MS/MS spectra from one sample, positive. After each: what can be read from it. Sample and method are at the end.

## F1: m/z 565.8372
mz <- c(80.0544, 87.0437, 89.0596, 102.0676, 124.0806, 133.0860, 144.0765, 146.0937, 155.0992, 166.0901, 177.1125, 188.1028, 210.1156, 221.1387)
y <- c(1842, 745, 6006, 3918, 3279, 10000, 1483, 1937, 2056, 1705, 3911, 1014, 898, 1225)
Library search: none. No formula scored well. Small ions: 144.0765 C5H10N3O2+, 133.0860 C6H13O3+, 89.0596 C4H9O2+, 87.0437 C4H7O2+. Often a marker: 133.0860 (polyethylene glycol unit), 89.0596 (polyethylene glycol unit); isomers are possible. Observed at 4.6 min.

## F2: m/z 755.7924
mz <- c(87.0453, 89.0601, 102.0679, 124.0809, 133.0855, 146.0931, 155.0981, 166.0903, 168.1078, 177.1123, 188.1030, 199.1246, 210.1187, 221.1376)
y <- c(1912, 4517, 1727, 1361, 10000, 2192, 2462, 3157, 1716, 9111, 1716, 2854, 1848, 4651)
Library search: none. No formula scored well. Small ions: 133.0855 C6H13O3+, 89.0601 C4H9O2+. Often a marker: 133.0855 (polyethylene glycol unit), 89.0601 (polyethylene glycol unit); isomers are possible. Observed at 4.6 min.

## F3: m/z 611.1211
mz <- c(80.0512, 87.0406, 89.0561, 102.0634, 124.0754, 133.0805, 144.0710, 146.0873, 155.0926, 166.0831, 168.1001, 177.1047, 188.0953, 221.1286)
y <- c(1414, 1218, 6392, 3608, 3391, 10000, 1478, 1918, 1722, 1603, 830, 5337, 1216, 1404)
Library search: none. No formula scored well. Small ions: 155.0926 C6H11N4O+, 124.0754 C7H10NO+. Observed at 4.7 min.

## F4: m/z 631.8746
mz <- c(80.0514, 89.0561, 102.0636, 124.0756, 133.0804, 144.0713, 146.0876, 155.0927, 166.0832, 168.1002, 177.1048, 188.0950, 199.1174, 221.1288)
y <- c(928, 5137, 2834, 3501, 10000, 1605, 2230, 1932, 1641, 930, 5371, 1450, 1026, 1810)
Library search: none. No formula scored well. Small ions: 155.0927 C6H11N4O+, 124.0756 C7H10NO+. Observed at 4.7 min.

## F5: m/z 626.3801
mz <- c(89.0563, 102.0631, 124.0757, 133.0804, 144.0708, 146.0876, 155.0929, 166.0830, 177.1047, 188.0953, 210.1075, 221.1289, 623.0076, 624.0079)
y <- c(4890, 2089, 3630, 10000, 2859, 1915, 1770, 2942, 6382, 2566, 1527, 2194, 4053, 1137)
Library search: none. No formula scored well. Small ions: 155.0929 C6H11N4O+, 124.0757 C7H10NO+. Observed at 4.7 min.

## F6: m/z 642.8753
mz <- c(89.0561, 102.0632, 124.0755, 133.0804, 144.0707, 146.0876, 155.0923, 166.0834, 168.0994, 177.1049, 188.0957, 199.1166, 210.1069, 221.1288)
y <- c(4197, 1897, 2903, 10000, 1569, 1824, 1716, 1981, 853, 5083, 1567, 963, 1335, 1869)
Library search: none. No formula scored well. Small ions: 155.0923 C6H11N4O+, 124.0755 C7H10NO+. Observed at 4.7 min.

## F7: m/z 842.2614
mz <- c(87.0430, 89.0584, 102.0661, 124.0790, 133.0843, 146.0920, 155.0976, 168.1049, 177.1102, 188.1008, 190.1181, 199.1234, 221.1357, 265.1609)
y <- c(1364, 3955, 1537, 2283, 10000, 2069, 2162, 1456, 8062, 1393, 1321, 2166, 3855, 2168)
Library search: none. No formula scored well. Small ions: 146.0920 C5H12N3O2+, 102.0661 C3H8N3O+. Observed at 4.9 min.

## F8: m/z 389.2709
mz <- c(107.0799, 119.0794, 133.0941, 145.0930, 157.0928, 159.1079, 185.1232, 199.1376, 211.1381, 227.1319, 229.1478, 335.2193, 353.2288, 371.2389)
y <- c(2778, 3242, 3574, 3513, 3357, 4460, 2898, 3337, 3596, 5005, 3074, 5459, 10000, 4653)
Ion formula C24H37O4+; adduct and structure open. This scan alone may not settle the call. Much of the strong signal is not assigned to this ion. Observed at 4.9 min.

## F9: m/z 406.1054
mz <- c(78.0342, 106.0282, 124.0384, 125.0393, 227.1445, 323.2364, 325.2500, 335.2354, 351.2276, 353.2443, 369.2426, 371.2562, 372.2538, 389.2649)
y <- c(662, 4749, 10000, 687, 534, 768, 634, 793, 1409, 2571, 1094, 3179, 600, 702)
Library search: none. No formula scored well. Small ions: 106.0282 C6H4NO+, 78.0342 C5H4N+. Observed at 5.0 min.

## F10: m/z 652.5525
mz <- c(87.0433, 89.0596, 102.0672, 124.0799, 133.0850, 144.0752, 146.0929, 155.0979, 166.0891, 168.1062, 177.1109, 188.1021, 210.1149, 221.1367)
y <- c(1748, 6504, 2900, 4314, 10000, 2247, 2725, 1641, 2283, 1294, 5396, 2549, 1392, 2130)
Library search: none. No formula scored well. Small ions: 89.0596 C4H9O2+. Often a marker: 89.0596 (polyethylene glycol unit); isomers are possible. Observed at 5.0 min.

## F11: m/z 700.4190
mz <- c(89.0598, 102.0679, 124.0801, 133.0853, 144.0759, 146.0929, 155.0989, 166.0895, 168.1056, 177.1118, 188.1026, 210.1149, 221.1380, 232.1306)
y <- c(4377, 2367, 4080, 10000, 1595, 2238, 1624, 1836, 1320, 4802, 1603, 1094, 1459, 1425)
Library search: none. No formula scored well. Small ions: 133.0853 C6H13O3+, 89.0598 C4H9O2+. Often a marker: 133.0853 (polyethylene glycol unit), 89.0598 (polyethylene glycol unit); isomers are possible. Observed at 5.0 min.

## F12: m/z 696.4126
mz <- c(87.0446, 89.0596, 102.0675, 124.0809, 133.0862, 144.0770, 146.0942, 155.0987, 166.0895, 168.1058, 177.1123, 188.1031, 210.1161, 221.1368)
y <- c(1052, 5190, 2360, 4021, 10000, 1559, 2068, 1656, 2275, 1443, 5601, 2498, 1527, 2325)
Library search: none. No formula scored well. Small ions: 144.0770 C5H10N3O2+, 133.0862 C6H13O3+, 89.0596 C4H9O2+. Often a marker: 133.0862 (polyethylene glycol unit), 89.0596 (polyethylene glycol unit); isomers are possible. Observed at 5.0 min.

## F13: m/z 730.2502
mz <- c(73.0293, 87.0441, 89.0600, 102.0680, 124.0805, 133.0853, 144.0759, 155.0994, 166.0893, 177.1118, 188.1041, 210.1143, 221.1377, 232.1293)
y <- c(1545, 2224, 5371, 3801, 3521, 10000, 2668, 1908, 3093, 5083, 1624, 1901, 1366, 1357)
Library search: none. No formula scored well. Small ions: 133.0853 C6H13O3+, 89.0600 C4H9O2+, 87.0441 C4H7O2+. Often a marker: 133.0853 (polyethylene glycol unit), 89.0600 (polyethylene glycol unit); isomers are possible. Observed at 5.0 min.

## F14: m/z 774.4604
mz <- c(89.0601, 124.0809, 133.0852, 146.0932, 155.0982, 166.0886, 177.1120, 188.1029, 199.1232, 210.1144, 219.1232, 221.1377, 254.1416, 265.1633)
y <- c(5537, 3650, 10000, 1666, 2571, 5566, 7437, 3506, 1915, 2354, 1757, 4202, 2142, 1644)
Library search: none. No formula scored well. Small ions: 133.0852 C6H13O3+, 89.0601 C4H9O2+. Often a marker: 133.0852 (polyethylene glycol unit), 89.0601 (polyethylene glycol unit); isomers are possible. Observed at 5.0 min.

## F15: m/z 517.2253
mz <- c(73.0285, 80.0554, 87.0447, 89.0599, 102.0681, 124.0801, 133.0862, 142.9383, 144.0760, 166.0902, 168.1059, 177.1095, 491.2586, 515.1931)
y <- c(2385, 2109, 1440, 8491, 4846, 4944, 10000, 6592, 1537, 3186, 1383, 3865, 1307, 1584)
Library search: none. No formula scored well. Small ions: 133.0862 C6H13O3+, 89.0599 C4H9O2+, 73.0285 C3H5O2+. Often a marker: 133.0862 (polyethylene glycol unit), 89.0599 (polyethylene glycol unit); isomers are possible. Observed at 5.0 min.

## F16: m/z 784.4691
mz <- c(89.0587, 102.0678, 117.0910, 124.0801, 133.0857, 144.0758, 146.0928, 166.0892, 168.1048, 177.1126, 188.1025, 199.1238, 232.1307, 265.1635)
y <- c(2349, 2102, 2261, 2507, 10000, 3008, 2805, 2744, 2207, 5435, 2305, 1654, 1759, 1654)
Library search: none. No formula scored well. Small ions: 133.0857 C6H13O3+, 117.0910 C6H13O2+. Often a marker: 133.0857 (polyethylene glycol unit); isomers are possible. Observed at 5.0 min.

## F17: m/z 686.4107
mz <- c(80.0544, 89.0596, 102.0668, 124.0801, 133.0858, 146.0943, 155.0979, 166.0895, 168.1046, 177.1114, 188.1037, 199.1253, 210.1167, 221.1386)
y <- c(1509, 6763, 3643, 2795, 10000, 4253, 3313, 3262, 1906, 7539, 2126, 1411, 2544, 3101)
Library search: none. No formula scored well. Small ions: 133.0858 C6H13O3+, 89.0596 C4H9O2+. Often a marker: 133.0858 (polyethylene glycol unit), 89.0596 (polyethylene glycol unit); isomers are possible. Observed at 5.0 min.

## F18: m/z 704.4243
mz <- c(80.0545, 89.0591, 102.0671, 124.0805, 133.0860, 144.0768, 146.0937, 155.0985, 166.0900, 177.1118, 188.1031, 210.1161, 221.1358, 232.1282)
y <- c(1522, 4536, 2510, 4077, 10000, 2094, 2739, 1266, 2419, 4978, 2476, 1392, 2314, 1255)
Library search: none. No formula scored well. Small ions: 144.0768 C5H10N3O2+, 133.0860 C6H13O3+, 89.0591 C4H9O2+. Often a marker: 133.0860 (polyethylene glycol unit), 89.0591 (polyethylene glycol unit); isomers are possible. Observed at 5.0 min.

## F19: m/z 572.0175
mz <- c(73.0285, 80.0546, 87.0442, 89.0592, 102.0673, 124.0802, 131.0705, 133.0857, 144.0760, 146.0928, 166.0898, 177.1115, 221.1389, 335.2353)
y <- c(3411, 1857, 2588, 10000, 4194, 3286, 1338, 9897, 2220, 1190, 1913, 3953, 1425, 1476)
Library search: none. No formula scored well. Small ions: 144.0760 C5H10N3O2+, 133.0857 C6H13O3+, 131.0705 C6H11O3+, 89.0592 C4H9O2+, 87.0442 C4H7O2+, 73.0285 C3H5O2+. Often a marker: 133.0857 (polyethylene glycol unit), 89.0592 (polyethylene glycol unit); isomers are possible. Observed at 5.0 min.

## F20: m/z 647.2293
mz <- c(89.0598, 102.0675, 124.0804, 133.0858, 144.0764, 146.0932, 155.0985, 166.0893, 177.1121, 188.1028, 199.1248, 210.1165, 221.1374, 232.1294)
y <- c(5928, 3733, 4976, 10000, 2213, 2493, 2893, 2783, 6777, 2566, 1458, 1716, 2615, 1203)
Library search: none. No formula scored well. Small ions: 144.0764 C5H10N3O2+, 133.0858 C6H13O3+, 89.0598 C4H9O2+. Often a marker: 133.0858 (polyethylene glycol unit), 89.0598 (polyethylene glycol unit); isomers are possible. Observed at 5.0 min.

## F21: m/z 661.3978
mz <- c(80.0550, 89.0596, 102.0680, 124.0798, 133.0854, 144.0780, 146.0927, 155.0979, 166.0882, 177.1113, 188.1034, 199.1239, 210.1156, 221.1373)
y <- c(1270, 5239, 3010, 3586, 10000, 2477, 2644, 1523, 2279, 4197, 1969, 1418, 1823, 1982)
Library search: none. No formula scored well. Small ions: 146.0927 C5H12N3O2+, 133.0854 C6H13O3+, 89.0596 C4H9O2+. Often a marker: 133.0854 (polyethylene glycol unit), 89.0596 (polyethylene glycol unit); isomers are possible. Observed at 5.0 min.

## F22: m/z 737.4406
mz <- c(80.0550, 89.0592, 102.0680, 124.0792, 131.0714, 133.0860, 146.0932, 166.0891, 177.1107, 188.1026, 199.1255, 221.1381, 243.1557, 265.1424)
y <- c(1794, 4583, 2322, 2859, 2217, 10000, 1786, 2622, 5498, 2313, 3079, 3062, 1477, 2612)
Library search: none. No formula scored well. Small ions: 133.0860 C6H13O3+, 89.0592 C4H9O2+. Often a marker: 133.0860 (polyethylene glycol unit), 89.0592 (polyethylene glycol unit); isomers are possible. Observed at 5.0 min.

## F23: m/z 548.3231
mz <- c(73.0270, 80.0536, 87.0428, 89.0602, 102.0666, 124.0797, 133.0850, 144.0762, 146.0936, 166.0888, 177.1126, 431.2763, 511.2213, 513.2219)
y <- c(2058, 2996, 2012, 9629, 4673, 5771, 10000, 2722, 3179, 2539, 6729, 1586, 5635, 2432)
annotation <- c(NA, NA, NA, NA, NA, NA, NA, NA, "C8H13NNa+", NA, NA, "C24H40NaO5+ (loss of C4H7NO3)", NA, NA)
Best ion formula, uncertain: C28H47NNaO8+. The call may need more than this one scan. Observed at 5.0 min.

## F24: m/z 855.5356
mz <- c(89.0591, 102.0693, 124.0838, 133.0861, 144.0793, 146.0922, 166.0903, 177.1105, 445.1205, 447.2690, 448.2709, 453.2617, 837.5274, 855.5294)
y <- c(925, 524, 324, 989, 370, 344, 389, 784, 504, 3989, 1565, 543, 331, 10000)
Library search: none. No formula scored well. Small ions: 146.0922 C5H12N3O2+, 133.0861 C6H13O3+, 89.0591 C4H9O2+. Often a marker: 133.0861 (polyethylene glycol unit), 89.0591 (polyethylene glycol unit); isomers are possible. Observed at 5.1 min.

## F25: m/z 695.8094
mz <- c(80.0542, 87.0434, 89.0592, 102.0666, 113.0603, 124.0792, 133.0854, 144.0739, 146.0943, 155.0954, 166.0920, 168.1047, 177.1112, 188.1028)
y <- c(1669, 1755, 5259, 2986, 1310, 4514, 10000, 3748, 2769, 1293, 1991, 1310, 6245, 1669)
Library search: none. No formula scored well. Small ions: 133.0854 C6H13O3+, 102.0666 C3H8N3O+, 89.0592 C4H9O2+. Often a marker: 133.0854 (polyethylene glycol unit), 89.0592 (polyethylene glycol unit); isomers are possible. Observed at 5.1 min.

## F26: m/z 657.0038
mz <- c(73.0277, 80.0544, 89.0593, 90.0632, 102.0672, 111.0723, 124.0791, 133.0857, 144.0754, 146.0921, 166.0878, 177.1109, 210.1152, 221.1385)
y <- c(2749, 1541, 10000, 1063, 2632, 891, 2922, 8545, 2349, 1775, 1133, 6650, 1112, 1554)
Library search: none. No formula scored well. Small ions: 146.0921 C5H12N3O2+, 133.0857 C6H13O3+, 89.0593 C4H9O2+. Often a marker: 133.0857 (polyethylene glycol unit), 89.0593 (polyethylene glycol unit); isomers are possible. Observed at 5.1 min.

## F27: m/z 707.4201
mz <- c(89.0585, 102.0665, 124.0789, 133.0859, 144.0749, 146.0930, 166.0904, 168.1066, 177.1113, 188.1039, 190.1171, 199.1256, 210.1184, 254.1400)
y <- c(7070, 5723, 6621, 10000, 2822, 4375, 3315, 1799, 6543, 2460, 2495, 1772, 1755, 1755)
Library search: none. No formula scored well. Small ions: 133.0859 C6H13O3+, 102.0665 C3H8N3O+. Often a marker: 133.0859 (polyethylene glycol unit); isomers are possible. Observed at 5.1 min.

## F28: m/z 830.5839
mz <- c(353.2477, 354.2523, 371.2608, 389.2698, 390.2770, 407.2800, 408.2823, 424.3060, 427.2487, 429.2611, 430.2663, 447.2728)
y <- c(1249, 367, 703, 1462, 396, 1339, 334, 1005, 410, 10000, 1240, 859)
Best ion formula, uncertain: C48H80NO10+. Another ion of the same compound would help confirm this. Observed at 5.2 min.

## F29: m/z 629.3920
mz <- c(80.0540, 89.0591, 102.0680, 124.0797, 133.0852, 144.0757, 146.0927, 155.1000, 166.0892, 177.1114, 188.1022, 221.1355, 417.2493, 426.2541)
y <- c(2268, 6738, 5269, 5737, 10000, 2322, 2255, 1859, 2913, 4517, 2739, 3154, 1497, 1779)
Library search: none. No formula scored well. Small ions: 146.0927 C5H12N3O2+, 89.0591 C4H9O2+. Often a marker: 89.0591 (polyethylene glycol unit); isomers are possible. Observed at 5.2 min.

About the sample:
Species: Homo sapiens
Acquired on: maXis
Sample: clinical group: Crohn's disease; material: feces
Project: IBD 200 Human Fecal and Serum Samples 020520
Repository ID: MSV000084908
